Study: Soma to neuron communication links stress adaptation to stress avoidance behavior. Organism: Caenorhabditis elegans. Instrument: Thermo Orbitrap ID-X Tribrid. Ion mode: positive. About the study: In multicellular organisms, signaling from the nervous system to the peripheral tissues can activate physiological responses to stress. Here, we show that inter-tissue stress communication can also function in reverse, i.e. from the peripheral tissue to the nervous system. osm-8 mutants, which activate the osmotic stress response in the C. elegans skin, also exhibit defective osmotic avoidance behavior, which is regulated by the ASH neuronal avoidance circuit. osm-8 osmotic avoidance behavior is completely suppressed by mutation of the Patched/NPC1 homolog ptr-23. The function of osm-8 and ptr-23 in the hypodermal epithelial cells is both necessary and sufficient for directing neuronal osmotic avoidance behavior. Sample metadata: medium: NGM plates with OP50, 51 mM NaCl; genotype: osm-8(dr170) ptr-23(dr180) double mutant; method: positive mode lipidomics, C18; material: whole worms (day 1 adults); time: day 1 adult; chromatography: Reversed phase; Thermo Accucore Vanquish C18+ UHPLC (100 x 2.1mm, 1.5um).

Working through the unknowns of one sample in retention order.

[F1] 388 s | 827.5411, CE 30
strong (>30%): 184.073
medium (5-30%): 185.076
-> Lipid PC 40:10 (C48H76NO8P, [M+H]+); chains and positions are not fixed. What was isolated is the M+1 isotope of that ion.

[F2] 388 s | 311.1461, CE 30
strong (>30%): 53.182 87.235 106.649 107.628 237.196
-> Best ion formula, uncertain: C14H24NaO6+. Another ion of the same compound would help confirm this. Much of the strong signal is not assigned to this ion. The spectrum may be mixed.

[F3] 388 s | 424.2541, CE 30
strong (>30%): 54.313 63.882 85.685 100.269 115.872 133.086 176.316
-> Best ion formula, uncertain: C19H38NO9+. Another ion of the same compound would help confirm this. Much of the strong signal is not assigned to this ion. The spectrum may be mixed.

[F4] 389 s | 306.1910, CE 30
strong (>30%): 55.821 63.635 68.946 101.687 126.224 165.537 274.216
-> Best ion formula, uncertain: C14H28NO6+. A better scan would help confirm this. Much of the strong signal is not assigned to this ion.

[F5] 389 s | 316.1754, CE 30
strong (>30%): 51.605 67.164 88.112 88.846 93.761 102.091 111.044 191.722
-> Best ion formula, uncertain: C15H26NO6+. Much of the strong signal is not assigned to this ion. The spectrum may be mixed.

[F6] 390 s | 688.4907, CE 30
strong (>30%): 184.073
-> Ion C37H71NO8P+, likely [M+H]+ of C37H70NO8P; structure open. Likely class: Glycerophospholipids.
Fragment ions: m/z 184.073 C5H15NO4P+

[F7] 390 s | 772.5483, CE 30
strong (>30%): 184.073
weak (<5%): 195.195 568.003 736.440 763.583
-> Probably PC 34:3;O, C42H78NO9P, as [M+H]+.
Fragment ions: m/z 184.073 C5H15NO4P+

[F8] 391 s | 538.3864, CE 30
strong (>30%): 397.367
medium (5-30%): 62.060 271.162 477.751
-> Probably PE O-22:0, C27H56NO7P, as [M+H]+.
Fragment ions: m/z 62.060 C2H8NO+; m/z 397.367 C25H49O3+
